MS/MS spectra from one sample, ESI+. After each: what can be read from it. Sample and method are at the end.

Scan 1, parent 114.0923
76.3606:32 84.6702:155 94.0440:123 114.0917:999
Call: Ion formula C6H12NO+; adduct and structure open. This scan alone may not settle the call. RT 294 s.

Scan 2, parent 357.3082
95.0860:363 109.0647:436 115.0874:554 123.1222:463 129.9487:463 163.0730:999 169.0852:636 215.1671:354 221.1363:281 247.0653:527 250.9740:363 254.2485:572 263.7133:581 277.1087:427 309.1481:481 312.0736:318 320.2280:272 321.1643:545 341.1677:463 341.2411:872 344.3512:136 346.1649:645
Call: Low-mass fragments fit 115.0874 C5H11N2O+, 95.0860 C7H11+. Formula: undetermined. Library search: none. RT 305 s.

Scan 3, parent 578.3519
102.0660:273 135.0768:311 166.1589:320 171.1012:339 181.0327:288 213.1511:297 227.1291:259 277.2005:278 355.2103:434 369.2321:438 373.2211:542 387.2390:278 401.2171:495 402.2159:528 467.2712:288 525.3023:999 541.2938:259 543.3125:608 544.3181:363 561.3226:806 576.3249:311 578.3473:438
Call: Losses from the precursor: NH3 to 561.3226, H2O + NH3 to 543.3125. Low-mass fragments fit 166.1589 C11H20N+. Formula: undetermined. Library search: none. RT 306 s.

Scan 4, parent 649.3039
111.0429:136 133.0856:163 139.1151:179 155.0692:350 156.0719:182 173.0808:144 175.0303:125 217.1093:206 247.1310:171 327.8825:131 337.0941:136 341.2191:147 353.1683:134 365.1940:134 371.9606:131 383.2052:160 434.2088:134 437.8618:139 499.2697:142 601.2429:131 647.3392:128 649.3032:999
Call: Ion formula probably C30H49O15+. This ion alone may not settle the call. RT 298 s.

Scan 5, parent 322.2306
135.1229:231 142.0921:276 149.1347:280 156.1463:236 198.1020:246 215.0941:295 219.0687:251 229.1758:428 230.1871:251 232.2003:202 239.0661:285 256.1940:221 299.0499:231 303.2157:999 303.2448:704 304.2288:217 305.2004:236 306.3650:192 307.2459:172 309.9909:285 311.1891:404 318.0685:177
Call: Ion formula probably C16H33O6+. What was isolated is the M+1 isotope of that ion. RT 301 s.

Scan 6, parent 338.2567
75.0478:256 85.0640:96[C5H9O+] 110.8512:138 120.0730:94 125.0977:101 131.0705:195[C6H11O3+] 138.1344:90 142.0045:118 155.1409:481 156.1463:97 198.0965:106[C6H16NO6+] 229.1790:413[C13H25O3+] 230.1808:109 285.0575:96 298.7063:99 303.2151:999[C16H31O5+ (loss of H2O + NH3)] 303.2666:121 304.2193:145 305.2179:157 321.2281:97[C16H33O6+ (loss of NH3)] 322.2206:169[C15H32NO6+ (loss of CH4)] 336.2322:116
Call: C16H36NO6+; most likely C16H32O6 as [M+NH4]+. No structure assigned. This scan alone may not settle the call. Estimated probability 0.88. RT 299 s.
Chance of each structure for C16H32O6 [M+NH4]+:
  [3-(2,3-dihydroxypropoxy)-2-hydroxypropyl] decanoate, CCCCCCCCCC(=O)OCC(O)COCC(O)CO: 0.43
  [2-(2,3-dihydroxypropoxy)-3-hydroxypropyl] decanoate, CCCCCCCCCC(=O)OCC(CO)OCC(O)CO: 0.03
  something else: 0.54

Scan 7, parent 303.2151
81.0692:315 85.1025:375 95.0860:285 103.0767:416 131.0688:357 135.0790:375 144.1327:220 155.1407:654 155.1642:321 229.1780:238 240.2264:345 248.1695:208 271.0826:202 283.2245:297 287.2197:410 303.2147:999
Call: Ion formula probably C16H31O5+. This scan alone may not settle the call. RT 299 s.

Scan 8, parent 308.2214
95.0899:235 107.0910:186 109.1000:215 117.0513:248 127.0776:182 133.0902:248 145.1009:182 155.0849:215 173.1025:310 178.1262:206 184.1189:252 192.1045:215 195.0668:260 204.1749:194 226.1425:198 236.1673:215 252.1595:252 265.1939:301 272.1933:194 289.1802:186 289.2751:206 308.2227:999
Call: Ion formula probably C18H30NO3+. This scan alone may not settle the call. Much of the strong signal is not assigned to this ion. RT 289 s.

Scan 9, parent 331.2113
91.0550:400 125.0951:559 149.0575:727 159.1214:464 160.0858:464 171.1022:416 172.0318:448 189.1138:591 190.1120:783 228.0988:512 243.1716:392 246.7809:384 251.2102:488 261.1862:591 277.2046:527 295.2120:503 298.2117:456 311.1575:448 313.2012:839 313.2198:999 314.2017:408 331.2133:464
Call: Losses from the precursor: H2O to 313.2012. Low-mass fragments fit 91.0550 C7H7+. Often a marker: 91.0550 (benzyl or tropylium); isomers are possible. Formula: undetermined. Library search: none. RT 292 s.

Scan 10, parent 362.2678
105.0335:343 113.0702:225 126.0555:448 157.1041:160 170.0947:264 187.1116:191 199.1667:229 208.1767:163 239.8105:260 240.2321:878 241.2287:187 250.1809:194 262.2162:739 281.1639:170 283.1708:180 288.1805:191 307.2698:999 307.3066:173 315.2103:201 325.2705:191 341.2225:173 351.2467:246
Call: Ion formula probably C22H36NO3+. This scan alone may not settle the call. Much of the strong signal is not assigned to this ion. RT 285 s.

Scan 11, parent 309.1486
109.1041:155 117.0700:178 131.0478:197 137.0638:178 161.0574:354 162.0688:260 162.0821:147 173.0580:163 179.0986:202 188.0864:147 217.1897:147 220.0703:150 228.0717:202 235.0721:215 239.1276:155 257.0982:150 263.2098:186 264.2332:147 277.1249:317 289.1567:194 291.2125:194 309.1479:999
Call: Ion formula probably C20H21O3+. This scan alone may not settle the call. Much of the strong signal is not assigned to this ion. RT 296 s.

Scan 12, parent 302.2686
83.0524:105 83.0844:94[C6H11+] 86.0606:78[C4H8NO+] 93.0710:81[C7H9+] 105.0640:78 109.1020:86[C8H13+] 114.0914:70[C6H12NO+] 129.1498:87 141.1127:86 183.1769:94 231.2016:70 233.0461:71 236.2352:240[C16H30N+ (loss of CH6O3)] 246.2222:71 264.2321:210 266.2470:999[C17H32NO+ (loss of 2 H2O)] 266.2841:123 267.2486:242 268.2553:78 283.9038:75 284.2558:183[C17H34NO2+ (loss of H2O)] 302.2675:299[C17H36NO3+ precursor]
Call: Ion formula probably C17H36NO3+. Estimated probability 0.79. RT 282 s.

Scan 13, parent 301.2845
126.0265:26 150.1537:26 155.1443:26 156.1438:23 183.1740:67[C12H23O+] 200.8311:24 222.8868:23 228.7899:25 229.1900:39 231.8612:25 236.1520:22 236.7909:27 240.2326:999[C15H30NO+ (loss of C2H7NO)] 241.2361:140 242.2426:26 259.1555:28 265.1801:22 267.2006:23 278.1819:32 284.1888:29 299.3190:27 301.2852:703[C17H37N2O2+ precursor]
Call: C17H37N2O2+; most likely C17H36N2O2 as [M+H]+. No structure assigned. This scan alone may not settle the call. Estimated probability 0.78. RT 290 s.
Chance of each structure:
  lauramidopropyl dimethylamine oxide, CCCCCCCCCCCC(=O)NCCC[N+](C)(C)[O-] as [M+H]+: 0.23
  N-[3-(2-aminoethoxy)propyl]dodecanamide, CCCCCCCCCCCC(=O)NCCCOCCN as [M+H]+: 0.06
  3-(dodecanoylamino)propyl-hydroxy-dimethylazanium, CCCCCCCCCCCC(=O)NCCC[N+](C)(C)O as [M]+: 0.05
  N-[3-(1-hydroxyethylamino)propyl]dodecanamide, CCCCCCCCCCCC(=O)NCCCNC(C)O as [M+H]+: 0.04
  N-[3-(2-hydroxyethylamino)propyl]dodecanamide, CCCCCCCCCCCC(=O)NCCCNCCO as [M+H]+: 0.04
  something else: 0.58

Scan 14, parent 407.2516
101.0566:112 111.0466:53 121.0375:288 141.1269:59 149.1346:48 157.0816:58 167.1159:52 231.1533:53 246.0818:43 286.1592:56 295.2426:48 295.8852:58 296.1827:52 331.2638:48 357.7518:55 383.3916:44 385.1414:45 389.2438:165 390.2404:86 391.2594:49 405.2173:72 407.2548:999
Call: Formula: undetermined. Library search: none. RT 301 s.

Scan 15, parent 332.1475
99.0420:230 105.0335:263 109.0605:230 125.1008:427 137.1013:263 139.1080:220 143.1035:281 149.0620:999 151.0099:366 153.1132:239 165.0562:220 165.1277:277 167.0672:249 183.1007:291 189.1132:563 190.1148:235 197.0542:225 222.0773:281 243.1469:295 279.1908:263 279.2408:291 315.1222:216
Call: Ion formula probably C18H22NO5+. This scan alone may not settle the call. Much of the strong signal is not assigned to this ion. RT 291 s.

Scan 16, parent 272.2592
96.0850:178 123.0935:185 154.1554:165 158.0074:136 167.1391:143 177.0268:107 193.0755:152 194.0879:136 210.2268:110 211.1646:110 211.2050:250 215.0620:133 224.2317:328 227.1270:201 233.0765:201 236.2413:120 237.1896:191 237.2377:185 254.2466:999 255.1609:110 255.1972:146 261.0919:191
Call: Ion formula C16H34NO2+; adduct and structure open. Much of the strong signal is not assigned to this ion. RT 303 s.

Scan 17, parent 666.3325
129.0935:121 155.0704:263[C8H11O3+] 156.0751:208 173.0818:398[C8H13O4+] 187.1933:112 217.1073:511[C10H17O5+] 261.1338:254[C12H21O6+] 299.1188:119 328.1418:114[C15H22NO7+] 343.2033:160[C25H27O+] 384.2800:108 389.1816:167[C18H29O9+] 410.1848:112 433.2069:165[C20H33O10+] 519.2501:185 557.8580:115 605.2793:261[C28H45O14+ (loss of C2H7NO)] 649.3071:999[C30H49O15+ (loss of NH3)] 650.3063:350[C29H48NO15+ (loss of CH4)] 651.3163:119 652.3074:115 666.3337:449[C30H52NO15+ precursor]
Call: Ion formula C30H52NO15+; adduct and structure open. Likely class: Carboxylic acids and derivatives. This scan alone may not settle the call. Estimated probability 0.94. RT 297 s.

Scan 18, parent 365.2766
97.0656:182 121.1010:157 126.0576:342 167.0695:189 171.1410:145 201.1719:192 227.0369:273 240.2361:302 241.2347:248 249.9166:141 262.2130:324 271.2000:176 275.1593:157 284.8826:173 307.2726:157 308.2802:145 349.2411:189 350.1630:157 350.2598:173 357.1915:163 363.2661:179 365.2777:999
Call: Ion formula probably C19H38N2NaO3+. This scan alone may not settle the call. RT 283 s.

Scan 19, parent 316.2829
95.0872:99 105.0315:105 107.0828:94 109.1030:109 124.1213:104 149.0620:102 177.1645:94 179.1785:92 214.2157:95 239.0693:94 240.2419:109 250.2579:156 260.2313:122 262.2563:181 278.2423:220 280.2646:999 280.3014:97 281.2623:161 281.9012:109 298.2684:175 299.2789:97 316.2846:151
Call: Ion formula probably C18H38NO3+. Much of the strong signal is not assigned to this ion. RT 297 s.

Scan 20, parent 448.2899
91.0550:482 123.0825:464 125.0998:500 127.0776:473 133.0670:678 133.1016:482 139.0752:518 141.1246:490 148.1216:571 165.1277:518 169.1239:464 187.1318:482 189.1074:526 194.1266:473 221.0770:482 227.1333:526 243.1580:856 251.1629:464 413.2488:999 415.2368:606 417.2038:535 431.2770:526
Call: Low-mass fragments fit 133.1016 C10H13+, 91.0550 C7H7+. Often a marker: 91.0550 (benzyl or tropylium); isomers are possible. Formula: undetermined. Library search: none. RT 293 s.

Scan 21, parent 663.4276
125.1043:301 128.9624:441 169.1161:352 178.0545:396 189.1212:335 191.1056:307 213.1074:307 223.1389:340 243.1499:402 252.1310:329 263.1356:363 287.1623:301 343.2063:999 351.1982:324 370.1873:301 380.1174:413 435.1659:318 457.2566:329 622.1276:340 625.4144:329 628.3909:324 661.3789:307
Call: Ion formula probably C32H64NaO12+. This ion alone may not settle the call. Much of the strong signal is not assigned to this ion. RT 300 s.

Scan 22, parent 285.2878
85.0998:45[C6H13+] 109.1021:56[C8H13+] 114.0893:55 135.0744:49 136.0512:75 143.1059:46 188.1437:57 221.1480:52 238.1327:36 240.2306:609[C15H30NO+ (loss of C2H7N)] 241.2383:182 249.1476:47 249.1789:43 257.1336:75 259.9305:55 264.7311:61 267.1008:56 267.1918:49 267.9397:47 269.2136:53 270.2518:37 285.2905:999[C17H37N2O+ precursor]
Call: C17H37N2O+; most likely C17H36N2O as [M+H]+. No structure assigned. This scan alone may not settle the call. Estimated probability 0.77. RT 288 s.
Chance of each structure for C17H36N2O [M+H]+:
  N-[3-(Dimethylamino)propyl]dodecanamide, CCCCCCCCCCCC(=O)NCCCN(C)C: 0.15
  something else: 0.85

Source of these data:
Sample origin: Homo sapiens
Instrument: maXis
Clinical group: healthy
Time: week 6.5
Method: C18 positive ESI, maXis Q-TOF
Material: skin swab, Arm
Treatment: common beauty products applied
Data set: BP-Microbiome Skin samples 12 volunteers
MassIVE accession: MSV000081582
